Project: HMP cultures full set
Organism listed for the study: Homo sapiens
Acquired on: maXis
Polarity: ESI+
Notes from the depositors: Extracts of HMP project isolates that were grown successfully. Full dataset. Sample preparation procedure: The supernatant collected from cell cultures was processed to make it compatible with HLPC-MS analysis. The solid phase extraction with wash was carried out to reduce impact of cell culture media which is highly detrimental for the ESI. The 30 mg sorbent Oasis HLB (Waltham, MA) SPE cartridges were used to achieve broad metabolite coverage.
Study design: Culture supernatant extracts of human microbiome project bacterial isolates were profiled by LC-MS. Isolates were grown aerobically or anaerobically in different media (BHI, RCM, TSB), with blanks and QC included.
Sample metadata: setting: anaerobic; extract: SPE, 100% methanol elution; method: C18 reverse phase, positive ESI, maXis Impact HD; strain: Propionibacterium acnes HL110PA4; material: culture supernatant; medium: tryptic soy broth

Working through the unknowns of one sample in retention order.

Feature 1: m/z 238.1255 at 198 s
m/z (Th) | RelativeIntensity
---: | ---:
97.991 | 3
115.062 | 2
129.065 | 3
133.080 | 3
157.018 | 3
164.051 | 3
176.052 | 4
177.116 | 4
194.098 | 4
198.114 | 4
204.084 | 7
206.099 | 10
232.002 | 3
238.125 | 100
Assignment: Ranked ion formulas (unconfirmed): C13H20NOS+ (score 0.26, explains 36%). Precursor loses CH4O to 206.099. By mass alone: 129.065 C5H9N2O2+.

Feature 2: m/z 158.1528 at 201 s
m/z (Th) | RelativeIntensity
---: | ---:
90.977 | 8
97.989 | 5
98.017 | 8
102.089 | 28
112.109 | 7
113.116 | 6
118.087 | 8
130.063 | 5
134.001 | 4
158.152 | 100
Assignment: Composition C9H20NO+; not identified further. This scan alone may not settle the call.

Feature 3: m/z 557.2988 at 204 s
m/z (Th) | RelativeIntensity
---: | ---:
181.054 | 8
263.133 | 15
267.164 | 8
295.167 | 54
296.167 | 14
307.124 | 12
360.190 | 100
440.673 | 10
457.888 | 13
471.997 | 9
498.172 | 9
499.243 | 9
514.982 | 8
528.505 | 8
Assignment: Tentative composition C29H41N4O7+. This scan alone may not settle the call.
Annotated peaks: m/z 263.133 C9H19N4O5+ | m/z 267.164 C9H23N4O5+ | m/z 307.124 C10H19N4O7+ | m/z 360.190 C19H26N3O4+ | m/z 499.243 C27H35N2O7+ (loss of C2H6N2)

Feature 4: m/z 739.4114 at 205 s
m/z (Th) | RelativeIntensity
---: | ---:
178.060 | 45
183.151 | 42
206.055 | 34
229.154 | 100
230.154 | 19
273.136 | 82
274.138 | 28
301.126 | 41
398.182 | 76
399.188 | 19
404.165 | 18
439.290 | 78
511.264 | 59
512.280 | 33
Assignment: Likely formula C37H54N8O8 ([M+H]+, ion C37H55N8O8+). This scan alone may not settle the call.
Annotated peaks: m/z 178.060 C8H8N3O2+ | m/z 206.055 C9H8N3O3+ | m/z 229.154 C11H21N2O3+

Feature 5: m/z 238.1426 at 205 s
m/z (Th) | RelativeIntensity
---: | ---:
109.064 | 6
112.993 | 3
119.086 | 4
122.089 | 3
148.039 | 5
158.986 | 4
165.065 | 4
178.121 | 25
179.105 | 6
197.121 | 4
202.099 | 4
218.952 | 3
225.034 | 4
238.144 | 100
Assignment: Likely formula C13H19NO3 ([M+H]+, ion C13H20NO3+). This scan alone may not settle the call.
Annotated peaks: m/z 109.064 C7H9O+ | m/z 119.086 C9H11+ | m/z 178.121 C11H16NO+ (loss of C2H4O2) | m/z 179.105 C11H15O2+ (loss of C2H5NO) | m/z 202.099 C13H14O2+• | m/z 238.144 precursor

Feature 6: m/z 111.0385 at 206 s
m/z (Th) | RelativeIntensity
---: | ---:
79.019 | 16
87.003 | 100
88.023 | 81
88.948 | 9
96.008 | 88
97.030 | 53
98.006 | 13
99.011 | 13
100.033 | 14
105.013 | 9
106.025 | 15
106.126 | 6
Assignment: Not annotated.

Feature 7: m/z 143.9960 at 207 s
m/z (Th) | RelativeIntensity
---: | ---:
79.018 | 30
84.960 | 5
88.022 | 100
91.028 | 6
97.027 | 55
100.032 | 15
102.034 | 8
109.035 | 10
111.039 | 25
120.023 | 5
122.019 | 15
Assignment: By mass alone: 79.018 C5H3O+.

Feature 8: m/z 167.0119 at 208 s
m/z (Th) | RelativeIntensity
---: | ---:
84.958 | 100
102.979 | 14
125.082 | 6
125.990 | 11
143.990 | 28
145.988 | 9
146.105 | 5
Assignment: Reads as inorganic or metal-containing ion.

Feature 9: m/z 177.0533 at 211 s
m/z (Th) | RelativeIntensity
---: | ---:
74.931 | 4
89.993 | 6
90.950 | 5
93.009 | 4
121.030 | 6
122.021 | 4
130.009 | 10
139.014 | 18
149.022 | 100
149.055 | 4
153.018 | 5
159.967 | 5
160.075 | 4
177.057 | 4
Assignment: [M+H-H2O]+ of C10H10O4, probably Monoethyl phthalate, CCOC(=O)c1ccccc1C(=O)O. This scan alone may not settle the call.
Candidates for C10H10O4 [M+H-H2O]+, with the chance of each: Monoethyl phthalate, CCOC(=O)c1ccccc1C(=O)O 0.79 | other 0.21
Annotated peaks: m/z 149.022 C8H5O3+ (loss of C2H4)

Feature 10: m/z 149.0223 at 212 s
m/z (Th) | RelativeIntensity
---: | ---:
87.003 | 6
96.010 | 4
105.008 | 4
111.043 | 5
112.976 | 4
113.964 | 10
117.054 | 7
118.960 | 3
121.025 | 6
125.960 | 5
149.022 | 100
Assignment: Tentative composition C8H5O3+. This scan alone may not settle the call.

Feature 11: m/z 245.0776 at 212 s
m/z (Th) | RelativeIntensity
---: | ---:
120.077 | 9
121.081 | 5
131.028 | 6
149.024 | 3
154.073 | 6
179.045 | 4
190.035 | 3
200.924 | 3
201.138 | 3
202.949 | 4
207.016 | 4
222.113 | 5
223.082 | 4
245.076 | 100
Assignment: Tentative composition C12H14NaO4+. This scan alone may not settle the call.

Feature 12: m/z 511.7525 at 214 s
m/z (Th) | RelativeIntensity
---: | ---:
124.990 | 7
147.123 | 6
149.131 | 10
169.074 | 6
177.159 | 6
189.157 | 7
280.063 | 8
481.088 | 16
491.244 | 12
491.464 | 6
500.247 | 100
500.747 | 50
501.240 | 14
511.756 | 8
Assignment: By mass alone: 147.123 C5H15N4O+.

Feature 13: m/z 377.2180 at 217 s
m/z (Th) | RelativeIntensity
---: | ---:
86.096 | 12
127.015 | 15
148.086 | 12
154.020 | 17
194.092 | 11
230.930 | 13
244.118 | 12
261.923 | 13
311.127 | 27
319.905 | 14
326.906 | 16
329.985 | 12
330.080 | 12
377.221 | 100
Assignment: Tentative composition C22H30N2NaO2+. Another ion of the same compound would help confirm this.

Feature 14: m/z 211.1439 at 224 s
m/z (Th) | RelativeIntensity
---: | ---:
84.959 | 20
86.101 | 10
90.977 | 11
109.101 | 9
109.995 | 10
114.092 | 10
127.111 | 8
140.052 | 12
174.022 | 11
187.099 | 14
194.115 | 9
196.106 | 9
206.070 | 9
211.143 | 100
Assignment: Likely formula C11H18N2O2 ([M+H]+, ion C11H19N2O2+).

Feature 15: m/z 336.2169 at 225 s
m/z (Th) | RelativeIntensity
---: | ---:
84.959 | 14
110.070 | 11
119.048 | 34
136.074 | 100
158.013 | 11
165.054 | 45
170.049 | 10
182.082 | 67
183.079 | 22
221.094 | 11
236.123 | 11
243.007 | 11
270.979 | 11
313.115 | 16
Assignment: Likely C10:0 N-Acyl Tyrosine, CCCCCCCCCC(=O)NC(Cc1ccc(O)cc1)C(=O)O or a close isomer (C19H29NO4, [M+H]+). Likely class: Carboxylic acids and derivatives.
Candidates for C19H29NO4 [M+H]+, with the chance of each: C10:0 N-Acyl Tyrosine, CCCCCCCCCC(=O)NC(Cc1ccc(O)cc1)C(=O)O 0.43 | other 0.57
Annotated peaks: m/z 119.048 C8H7O+ | m/z 165.054 C9H9O3+ | m/z 182.082 C9H12NO3+ | m/z 183.079 C13H11O+

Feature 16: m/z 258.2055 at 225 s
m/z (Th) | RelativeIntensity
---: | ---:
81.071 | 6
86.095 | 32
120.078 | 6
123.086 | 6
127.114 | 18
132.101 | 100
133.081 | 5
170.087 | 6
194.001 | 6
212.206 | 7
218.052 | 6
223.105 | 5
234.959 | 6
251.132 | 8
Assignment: Likely formula C14H27NO3 ([M+H]+, ion C14H28NO3+). Likely class: Carboxylic acids and derivatives. This scan alone may not settle the call.
Candidates for C14H27NO3 [M+H]+, with the chance of each: Leu-C8:0, CCCCCCCC(=O)NC(CC(C)C)C(=O)O 0.19 | 2-(3,5-dimethylhexanoylamino)hexanoic acid, CCCCC(NC(=O)CC(C)CC(C)C)C(=O)O 0.03 | other 0.78
Annotated peaks: m/z 86.095 C5H12N+ | m/z 132.101 C6H14NO2+

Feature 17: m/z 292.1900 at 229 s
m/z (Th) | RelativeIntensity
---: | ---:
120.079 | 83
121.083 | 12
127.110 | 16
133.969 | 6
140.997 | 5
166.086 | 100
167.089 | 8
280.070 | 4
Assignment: Composition C17H26NO3+; not identified further. This scan alone may not settle the call.

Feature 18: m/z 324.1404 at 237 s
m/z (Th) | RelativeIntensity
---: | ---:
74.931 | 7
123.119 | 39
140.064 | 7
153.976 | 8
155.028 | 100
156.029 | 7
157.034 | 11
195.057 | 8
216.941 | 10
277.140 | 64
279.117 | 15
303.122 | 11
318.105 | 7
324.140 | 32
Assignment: Tentative composition C14H23NNaO6+. This scan alone may not settle the call. Some main peaks are unassigned, so the spectrum may be mixed.

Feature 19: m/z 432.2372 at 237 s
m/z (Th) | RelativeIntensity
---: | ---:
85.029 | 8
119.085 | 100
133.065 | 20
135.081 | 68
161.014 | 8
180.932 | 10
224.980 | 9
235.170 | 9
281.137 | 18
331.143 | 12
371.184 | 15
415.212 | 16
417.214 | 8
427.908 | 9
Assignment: Tentative composition C24H34NO6+.
Annotated peaks: m/z 85.029 C4H5O2+ | m/z 119.085 C9H11+ | m/z 133.065 C9H9O+ | m/z 135.081 C9H11O+ | m/z 235.170 C15H23O2+ | m/z 281.137 C15H21O5+ | m/z 331.143 C18H21NO5+• | m/z 371.184 C22H27O5+ (loss of C2H7NO) | m/z 415.212 C24H31O6+ (loss of NH3)

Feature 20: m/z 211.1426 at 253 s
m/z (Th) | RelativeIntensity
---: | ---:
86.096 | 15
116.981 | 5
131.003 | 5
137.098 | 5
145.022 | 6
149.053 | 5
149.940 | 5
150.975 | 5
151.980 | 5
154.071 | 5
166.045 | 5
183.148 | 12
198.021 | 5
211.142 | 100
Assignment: Tentative composition C11H19N2O2+. This scan alone may not settle the call.

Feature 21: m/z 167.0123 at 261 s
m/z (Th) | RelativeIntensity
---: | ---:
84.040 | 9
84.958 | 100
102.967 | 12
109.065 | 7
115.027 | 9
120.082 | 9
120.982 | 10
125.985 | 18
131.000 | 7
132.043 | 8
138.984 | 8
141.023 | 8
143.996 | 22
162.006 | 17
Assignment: Reads as inorganic or metal-containing ion.

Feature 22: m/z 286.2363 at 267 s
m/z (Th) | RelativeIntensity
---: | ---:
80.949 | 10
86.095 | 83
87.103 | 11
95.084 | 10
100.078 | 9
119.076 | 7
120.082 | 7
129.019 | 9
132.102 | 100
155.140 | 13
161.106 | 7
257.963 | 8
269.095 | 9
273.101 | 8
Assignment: [M+H]+ of C16H31NO3; a weak lead is Leu-C10:0, CCCCCCCCCC(=O)NC(CC(C)C)C(=O)O or something close to it. Likely class: Carboxylic acids and derivatives.
Candidates for C16H31NO3 [M+H]+, with the chance of each: Leu-C10:0, CCCCCCCCCC(=O)NC(CC(C)C)C(=O)O 0.32 | 2-(decanoylamino)hexanoic acid, CCCCCCCCCC(=O)NC(CCCC)C(=O)O 0.17 | 2-(decanoylamino)-3-methylpentanoic acid, CCCCCCCCCC(=O)NC(C(=O)O)C(C)CC (in silico) 0.06 | other 0.45
Annotated peaks: m/z 86.095 C5H12N+ | m/z 120.082 C8H10N+ | m/z 132.102 C6H14NO2+

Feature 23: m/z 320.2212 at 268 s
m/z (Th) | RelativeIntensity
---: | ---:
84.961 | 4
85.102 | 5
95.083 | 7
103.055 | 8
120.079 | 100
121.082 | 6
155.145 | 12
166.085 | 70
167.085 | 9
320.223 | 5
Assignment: [M+H]+ of C19H29NO3; a weak lead is Phe-C10:0, CCCCCCCCCC(=O)NC(Cc1ccccc1)C(=O)O or something close to it. Likely class: Carboxylic acids and derivatives. This scan alone may not settle the call.
Candidates for C19H29NO3 [M+H]+, with the chance of each: Phe-C10:0, CCCCCCCCCC(=O)NC(Cc1ccccc1)C(=O)O 0.39 | 2-(3,7-dimethyloctanoylamino)-3-phenylpropanoic acid, CC(C)CCCC(C)CC(=O)NC(Cc1ccccc1)C(=O)O 0.03 | other 0.58
Annotated peaks: m/z 85.102 C6H13+ | m/z 120.079 C8H10N+ | m/z 166.085 C9H12NO2+ | m/z 320.223 precursor

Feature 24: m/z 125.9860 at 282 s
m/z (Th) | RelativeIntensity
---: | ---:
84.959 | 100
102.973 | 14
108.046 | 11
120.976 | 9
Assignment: Likely calcium adduct ion: CaC3H4NO2+.

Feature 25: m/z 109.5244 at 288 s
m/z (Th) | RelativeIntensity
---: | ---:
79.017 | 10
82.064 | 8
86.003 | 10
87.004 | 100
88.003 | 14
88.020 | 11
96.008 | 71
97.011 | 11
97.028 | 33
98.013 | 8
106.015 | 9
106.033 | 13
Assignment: Not annotated.

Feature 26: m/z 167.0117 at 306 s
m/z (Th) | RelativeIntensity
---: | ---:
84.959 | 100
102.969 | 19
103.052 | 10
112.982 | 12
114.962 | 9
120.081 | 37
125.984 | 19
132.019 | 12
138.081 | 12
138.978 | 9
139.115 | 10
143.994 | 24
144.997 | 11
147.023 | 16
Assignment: Likely calcium adduct ion: CaC5H7N2O2+.

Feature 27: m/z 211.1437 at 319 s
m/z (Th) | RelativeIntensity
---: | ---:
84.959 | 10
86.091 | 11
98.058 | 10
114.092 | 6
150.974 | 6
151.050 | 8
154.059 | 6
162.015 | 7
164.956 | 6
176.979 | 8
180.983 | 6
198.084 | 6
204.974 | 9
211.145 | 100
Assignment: Tentative composition C11H19N2O2+.

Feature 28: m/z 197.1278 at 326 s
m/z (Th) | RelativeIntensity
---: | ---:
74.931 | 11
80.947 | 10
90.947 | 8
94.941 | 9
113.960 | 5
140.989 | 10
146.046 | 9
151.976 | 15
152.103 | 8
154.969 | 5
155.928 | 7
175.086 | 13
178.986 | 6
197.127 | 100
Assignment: Tentative composition C10H17N2O2+. This scan alone may not settle the call.

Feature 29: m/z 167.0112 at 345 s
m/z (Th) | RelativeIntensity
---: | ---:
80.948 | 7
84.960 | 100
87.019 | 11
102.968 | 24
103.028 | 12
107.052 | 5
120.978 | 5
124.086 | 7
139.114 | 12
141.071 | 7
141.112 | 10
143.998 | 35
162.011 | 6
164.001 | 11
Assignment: Reads as inorganic or metal-containing ion.
